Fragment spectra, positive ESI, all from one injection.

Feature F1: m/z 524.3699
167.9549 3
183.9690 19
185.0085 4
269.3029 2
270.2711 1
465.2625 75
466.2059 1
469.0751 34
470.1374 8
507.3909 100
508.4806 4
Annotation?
Ion formula probably C26H55NO7P+. Much of the strong signal is not assigned to this ion. Observed at 1454 s.

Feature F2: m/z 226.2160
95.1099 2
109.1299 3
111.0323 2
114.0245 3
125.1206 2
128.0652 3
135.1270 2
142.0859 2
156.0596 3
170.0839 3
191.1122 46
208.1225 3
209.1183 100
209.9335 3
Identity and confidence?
Ion formula C14H28NO+; adduct and structure open. A better scan would help confirm this. Much of the strong signal is not assigned to this ion. Observed at 1354 s.

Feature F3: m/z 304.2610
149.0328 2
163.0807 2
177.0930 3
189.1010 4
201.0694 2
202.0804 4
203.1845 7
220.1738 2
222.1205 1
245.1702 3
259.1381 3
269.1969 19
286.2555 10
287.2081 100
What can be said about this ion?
Ion formula C18H35NNaO+; adduct and structure open. Another ion of the same compound would help confirm this. Much of the strong signal is not assigned to this ion. Observed at 1351 s.

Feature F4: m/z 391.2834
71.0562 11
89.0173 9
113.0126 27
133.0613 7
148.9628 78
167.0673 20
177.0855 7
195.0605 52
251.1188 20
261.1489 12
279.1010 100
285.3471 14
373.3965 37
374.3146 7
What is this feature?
Ion formula probably C24H39O4+. Much of the strong signal is not assigned to this ion. Observed at 1449 s.

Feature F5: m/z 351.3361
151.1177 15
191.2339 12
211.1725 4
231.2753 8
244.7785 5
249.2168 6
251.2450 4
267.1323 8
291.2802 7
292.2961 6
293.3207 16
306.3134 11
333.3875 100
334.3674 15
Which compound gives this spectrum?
Ion formula probably C22H43N2O+. A better scan would help confirm this. Observed at 1447 s.

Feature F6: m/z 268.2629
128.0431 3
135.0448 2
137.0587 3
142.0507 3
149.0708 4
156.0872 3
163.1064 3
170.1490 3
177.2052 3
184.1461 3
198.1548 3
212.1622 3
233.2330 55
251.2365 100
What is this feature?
Ion formula probably C17H34NO+. Confidence 0.80. Observed at 1388 s.
Assigned peaks: 251.2365 C17H31O+ (NH3 lost)

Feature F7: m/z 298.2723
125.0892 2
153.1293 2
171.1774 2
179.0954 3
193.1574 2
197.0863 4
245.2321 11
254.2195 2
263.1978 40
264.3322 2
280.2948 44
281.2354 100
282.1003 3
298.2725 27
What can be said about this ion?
Ion formula probably C18H36NO2+. Observed at 1494 s.

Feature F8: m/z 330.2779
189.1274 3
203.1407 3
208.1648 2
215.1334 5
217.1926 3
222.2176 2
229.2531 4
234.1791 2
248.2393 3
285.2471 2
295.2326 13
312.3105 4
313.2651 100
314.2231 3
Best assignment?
Ion formula C22H36NO+; adduct and structure open. A better scan would help confirm this. Much of the strong signal is not assigned to this ion. Observed at 1361 s.

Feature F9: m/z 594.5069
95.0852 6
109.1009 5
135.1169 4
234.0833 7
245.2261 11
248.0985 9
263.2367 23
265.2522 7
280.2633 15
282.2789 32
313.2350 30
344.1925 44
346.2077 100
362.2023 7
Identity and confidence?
Low-mass fragments fit 109.1009 C8H13+, 95.0852 C7H11+. Formula: undetermined. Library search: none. Observed at 1474 s.

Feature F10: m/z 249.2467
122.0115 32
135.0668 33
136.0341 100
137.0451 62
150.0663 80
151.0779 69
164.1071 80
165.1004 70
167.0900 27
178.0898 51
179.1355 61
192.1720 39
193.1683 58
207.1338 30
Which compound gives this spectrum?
Formula: undetermined. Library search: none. Observed at 1486 s.

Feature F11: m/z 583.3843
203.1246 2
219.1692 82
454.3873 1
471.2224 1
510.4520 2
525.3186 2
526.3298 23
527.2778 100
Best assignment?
Ion formula probably C33H51N4O5+. Another ion of the same compound would help confirm this. Observed at 1367 s.

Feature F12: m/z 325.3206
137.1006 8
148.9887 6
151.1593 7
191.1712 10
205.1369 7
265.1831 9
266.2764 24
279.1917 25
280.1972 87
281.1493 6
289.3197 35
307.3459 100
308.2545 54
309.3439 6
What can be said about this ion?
Ion formula probably C20H41N2O+. A better scan would help confirm this. Much of the strong signal is not assigned to this ion. Observed at 1406 s.

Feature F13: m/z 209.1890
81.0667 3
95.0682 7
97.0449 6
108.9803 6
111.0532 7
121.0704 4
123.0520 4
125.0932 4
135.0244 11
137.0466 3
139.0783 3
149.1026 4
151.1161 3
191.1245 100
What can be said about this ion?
Ion formula C14H25O+; adduct and structure open. A better scan would help confirm this. Much of the strong signal is not assigned to this ion. Observed at 1479 s.

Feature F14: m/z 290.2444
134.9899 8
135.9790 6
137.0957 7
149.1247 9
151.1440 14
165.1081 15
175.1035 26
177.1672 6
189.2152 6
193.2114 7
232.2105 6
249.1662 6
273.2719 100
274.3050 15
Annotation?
Ion formula probably C17H33NNaO+. Another ion of the same compound would help confirm this. Much of the strong signal is not assigned to this ion. Observed at 1448 s.

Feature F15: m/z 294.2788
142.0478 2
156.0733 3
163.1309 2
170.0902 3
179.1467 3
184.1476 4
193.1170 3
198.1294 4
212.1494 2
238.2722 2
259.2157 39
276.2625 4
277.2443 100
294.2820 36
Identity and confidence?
Ion formula C19H36NO+; adduct and structure open. A better scan would help confirm this. Much of the strong signal is not assigned to this ion. Observed at 1437 s.

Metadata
Sample origin: Homo sapiens
MS platform: LTQ Orbitrap Velos
Preparation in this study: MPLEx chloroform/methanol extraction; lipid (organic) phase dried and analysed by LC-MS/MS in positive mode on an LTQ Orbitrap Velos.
This injection: material: Calu-3 2B4 cells; treatment: MERS-CoV delta4b mutant infection; time: 7 hours; method: lipidomics, positive mode
Title: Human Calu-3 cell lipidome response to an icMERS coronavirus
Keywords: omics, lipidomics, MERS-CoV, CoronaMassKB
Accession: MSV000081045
